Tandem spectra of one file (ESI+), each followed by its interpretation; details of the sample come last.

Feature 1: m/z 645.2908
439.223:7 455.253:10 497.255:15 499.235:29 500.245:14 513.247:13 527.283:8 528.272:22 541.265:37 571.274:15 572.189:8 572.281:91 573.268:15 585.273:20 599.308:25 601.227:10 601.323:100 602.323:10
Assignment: Ion formula C35H41N4O8+; adduct and structure open. A better scan would help confirm this. Observed at 11.3 min.

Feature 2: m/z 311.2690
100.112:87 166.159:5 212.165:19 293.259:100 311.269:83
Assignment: Tentatively 1,8-diazacycloicosane-9,20-dione, O=C1CCCCCCCCCCC(=O)NCCCCCCN1 (C18H34N2O2, [M+H]+). Confidence 0.52. Observed at 11.4 min.
Possible structures for C18H34N2O2 [M+H]+ (probability): 0.52 1,8-diazacycloicosane-9,20-dione, O=C1CCCCCCCCCCC(=O)NCCCCCCN1 | 0.48 not listed
Peak assignments: 100.112: C6H14N+ | 166.159: C11H20N+ | 212.165: C12H22NO2+ (loss of C6H13N) | 293.259: C18H33N2O+ (loss of H2O) | 311.269: precursor

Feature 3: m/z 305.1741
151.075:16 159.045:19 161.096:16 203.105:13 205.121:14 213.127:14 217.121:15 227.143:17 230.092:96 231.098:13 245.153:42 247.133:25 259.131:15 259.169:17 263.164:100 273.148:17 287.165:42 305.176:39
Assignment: Ion C18H25O4+, likely [M+H]+ of C18H24O4; structure open. Confidence 0.73. Observed at 11.5 min.
Peak assignments: 151.075: C9H11O2+ | 159.045: C10H7O2+ | 161.096: C11H13O+ | 205.121: C13H17O2+ | 213.127: C15H17O+ (loss of C3H8O3) | 227.143: C16H19O+ (loss of C2H6O3) | 245.153: C16H21O2+ (loss of C2H4O2) | 247.133: C15H19O3+ (loss of C3H6O) | 259.169: C17H23O2+ (loss of CH2O2) | 263.164: C16H23O3+ (loss of C2H2O) | 273.148: C17H21O3+ (loss of CH4O) | 287.165: C18H23O3+ (loss of H2O) | 305.176: precursor

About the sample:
Source given for the study: environmental samples
Instrument: Q Exactive
Preparation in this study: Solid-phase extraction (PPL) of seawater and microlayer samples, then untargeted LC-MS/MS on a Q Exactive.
Setting: seaspray mesocosm
Extract: solid-phase extraction (PPL)
Material: total organic matter
Title: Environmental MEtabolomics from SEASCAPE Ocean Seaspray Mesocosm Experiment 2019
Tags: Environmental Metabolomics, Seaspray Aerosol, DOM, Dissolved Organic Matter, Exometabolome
